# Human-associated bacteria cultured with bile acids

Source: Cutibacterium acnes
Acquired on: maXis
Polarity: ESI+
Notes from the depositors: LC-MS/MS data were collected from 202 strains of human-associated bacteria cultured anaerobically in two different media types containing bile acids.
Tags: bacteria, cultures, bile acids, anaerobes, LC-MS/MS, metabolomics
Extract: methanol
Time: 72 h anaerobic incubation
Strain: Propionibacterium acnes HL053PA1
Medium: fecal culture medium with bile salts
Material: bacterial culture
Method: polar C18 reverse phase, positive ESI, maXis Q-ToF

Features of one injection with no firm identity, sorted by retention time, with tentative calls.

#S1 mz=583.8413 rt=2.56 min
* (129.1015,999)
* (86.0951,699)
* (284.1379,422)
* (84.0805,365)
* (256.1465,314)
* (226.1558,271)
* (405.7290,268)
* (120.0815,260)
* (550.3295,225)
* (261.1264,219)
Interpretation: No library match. No confident formula. Low-mass fragments fit 84.0805 C5H10N+. Commonly read as 84.0805 (lysine or pipecolate immonium), though other structures fit.

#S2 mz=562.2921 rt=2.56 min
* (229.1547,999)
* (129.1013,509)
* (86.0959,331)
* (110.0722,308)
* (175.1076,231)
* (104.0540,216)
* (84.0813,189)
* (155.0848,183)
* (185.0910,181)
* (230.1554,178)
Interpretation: C24H44N5O8S+; most likely C24H43N5O8S as [M+H]+. No structure assigned. This scan alone may not settle the call. Estimated probability 0.91.
Peak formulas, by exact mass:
84.0813: C5H10N+
86.0959: C5H12N+
129.1013: C6H13N2O+
155.0848: C12H11+
175.1076: C7H15N2O3+
185.0910: C8H13N2O3+
229.1547: C11H21N2O3+

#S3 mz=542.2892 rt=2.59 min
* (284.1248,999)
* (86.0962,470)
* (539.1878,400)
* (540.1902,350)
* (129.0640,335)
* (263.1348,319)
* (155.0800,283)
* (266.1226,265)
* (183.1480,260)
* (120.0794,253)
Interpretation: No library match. No confident formula. Low-mass fragments fit 86.0962 C5H12N+. Commonly read as 86.0962 (leucine or isoleucine immonium), though other structures fit.

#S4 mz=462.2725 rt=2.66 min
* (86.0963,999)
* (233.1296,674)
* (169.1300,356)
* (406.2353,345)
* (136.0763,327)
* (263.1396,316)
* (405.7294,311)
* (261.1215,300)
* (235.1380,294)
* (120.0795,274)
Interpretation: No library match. No confident formula. Low-mass fragments fit 120.0795 C8H10N+, 86.0963 C5H12N+. Commonly read as 120.0795 (phenylalanine immonium), 86.0963 (leucine or isoleucine immonium), though other structures fit.

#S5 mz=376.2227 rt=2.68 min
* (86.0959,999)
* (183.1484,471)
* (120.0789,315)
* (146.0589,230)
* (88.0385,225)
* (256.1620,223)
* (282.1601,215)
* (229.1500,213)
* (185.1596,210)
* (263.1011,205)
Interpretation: Tentative composition C20H30N3O4+.

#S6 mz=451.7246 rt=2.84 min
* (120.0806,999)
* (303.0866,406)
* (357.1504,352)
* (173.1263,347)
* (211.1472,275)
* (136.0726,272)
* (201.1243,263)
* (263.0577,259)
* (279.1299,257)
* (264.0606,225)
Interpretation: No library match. No confident formula. Low-mass fragments fit 120.0806 C8H10N+. Commonly read as 120.0806 (phenylalanine immonium), though other structures fit.

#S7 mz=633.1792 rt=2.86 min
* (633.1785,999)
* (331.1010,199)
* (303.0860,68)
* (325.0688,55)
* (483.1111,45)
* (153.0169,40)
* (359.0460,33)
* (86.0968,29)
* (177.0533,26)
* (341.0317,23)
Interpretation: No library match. No confident formula. Low-mass fragments fit 86.0968 C5H12N+.

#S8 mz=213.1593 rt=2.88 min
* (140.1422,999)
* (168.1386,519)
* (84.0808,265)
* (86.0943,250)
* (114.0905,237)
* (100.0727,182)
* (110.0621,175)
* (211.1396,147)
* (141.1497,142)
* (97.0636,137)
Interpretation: Tentative composition C11H21N2O2+. Likely class: Carboxylic acids and derivatives. Estimated probability 0.76.
Peak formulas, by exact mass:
84.0808: C5H10N+
97.0636: C6H9O+
114.0905: C6H12NO+
140.1422: C9H18N+
168.1386: C10H18NO+
